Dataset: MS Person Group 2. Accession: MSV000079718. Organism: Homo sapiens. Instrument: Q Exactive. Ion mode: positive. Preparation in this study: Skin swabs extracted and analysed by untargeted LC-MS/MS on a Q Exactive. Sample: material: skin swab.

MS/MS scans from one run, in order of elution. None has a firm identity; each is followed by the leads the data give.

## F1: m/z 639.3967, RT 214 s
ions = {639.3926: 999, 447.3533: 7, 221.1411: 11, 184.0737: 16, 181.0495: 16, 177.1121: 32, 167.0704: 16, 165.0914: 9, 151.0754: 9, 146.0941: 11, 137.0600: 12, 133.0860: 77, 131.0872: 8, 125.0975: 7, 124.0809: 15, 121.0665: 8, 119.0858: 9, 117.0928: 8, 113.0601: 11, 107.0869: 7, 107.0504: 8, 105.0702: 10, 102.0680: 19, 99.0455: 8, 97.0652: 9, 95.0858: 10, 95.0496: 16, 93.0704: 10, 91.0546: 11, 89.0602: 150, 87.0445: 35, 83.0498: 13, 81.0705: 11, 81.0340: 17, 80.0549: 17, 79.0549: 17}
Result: By mass alone: 119.0858 C9H11+, 113.0601 C6H9O2+, 105.0702 C8H9+, 97.0652 C6H9O+, 95.0858 C7H11+, 95.0496 C6H7O+, 93.0704 C7H9+, 91.0546 C7H7+, 89.0602 C4H9O2+, 87.0445 C4H7O2+, 83.0498 C5H7O+, 81.0705 C6H9+, 81.0340 C5H5O+, 79.0549 C6H7+. Commonly read as 89.0602 (polyethylene glycol unit), though other structures fit. Formula candidates: C31H59O13+ (88% of fragment height).

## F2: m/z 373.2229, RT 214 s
ions = {373.2222: (618, "C19H33O7+ precursor"), 355.2108: (72, "C19H31O6+ (loss of H2O)"), 245.1377: (243, "C12H21O5+"), 221.1170: 80, 213.1113: 99, 198.1852: 348, 189.1121: (330, "C9H17O4+"), 175.0966: (565, "C8H15O4+"), 167.0703: (80, "C9H11O3+"), 157.0860: (181, "C8H13O3+"), 153.0912: (76, "C9H13O2+"), 151.0752: (72, "C9H11O2+"), 151.0390: (97, "C8H7O3+"), 149.0962: (92, "C10H13O+"), 143.1067: (112, "C8H15O2+"), 139.0755: (117, "C8H11O2+"), 137.0596: (92, "C8H9O2+"), 135.0805: (84, "C9H11O+"), 129.0912: (228, "C7H13O2+"), 125.0962: (623, "C8H13O+"), 123.0807: (101, "C8H11O+"), 111.0807: (506, "C7H11O+"), 109.1015: (70, "C8H13+"), 109.0650: (77, "C7H9O+"), 107.0858: (269, "C8H11+"), 105.0702: (70, "C8H9+"), 103.0757: (86, "C5H11O2+"), 99.0445: (100, "C5H7O2+"), 97.1016: (531, "C7H13+"), 95.0861: (100, "C7H11+"), 93.0703: (170, "C7H9+"), 84.0894: 78, 83.0861: (999, "C6H11+"), 83.0498: (73, "C5H7O+"), 81.0705: (143, "C6H9+"), 79.0548: (162, "C6H7+")}
Result: Tentative composition C19H33O7+.

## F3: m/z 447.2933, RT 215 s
ions = {447.2926: (999, "C21H44NaO8+ precursor"), 431.2343: 15, 291.1949: (13, "C18H27O3+"), 245.1378: (10, "C12H21O5+"), 227.1269: 18, 213.1118: (9, "C11H17O4+"), 189.1142: 12, 165.0910: (13, "C10H13O2+"), 163.1120: (11, "C11H15O+"), 153.0907: (13, "C9H13O2+"), 149.0959: (10, "C10H13O+"), 147.1018: (10, "C7H15O3+"), 145.1012: (9, "C11H13+"), 141.0907: (10, "C8H13O2+"), 135.0805: (12, "C9H11O+"), 133.1015: 11, 133.0859: 13, 125.0962: (28, "C8H13O+"), 123.0806: (16, "C8H11O+"), 121.1013: (11, "C9H13+"), 119.0857: (10, "C9H11+"), 111.0807: (13, "C7H11O+"), 109.1015: (11, "C8H13+"), 109.0651: (18, "C7H9O+"), 107.0858: (19, "C8H11+"), 103.0757: (24, "C5H11O2+"), 99.0444: (20, "C5H7O2+"), 97.1016: (11, "C7H13+"), 97.0654: (9, "C6H9O+"), 95.0859: (20, "C7H11+"), 95.0496: (14, "C6H7O+"), 93.0703: (13, "C7H9+"), 89.0602: (21, "C4H9O2+"), 85.0654: (11, "C5H9O+"), 83.0497: (10, "C5H7O+"), 81.0704: (12, "C6H9+")}
Result: Likely PPG (7), CC(O)COC(C)COC(C)COC(C)COC(C)COC(C)COC(C)CO or a close isomer (C21H44O8, [M+Na]+). Likely class: Organooxygen compounds. This ion alone may not settle the call.
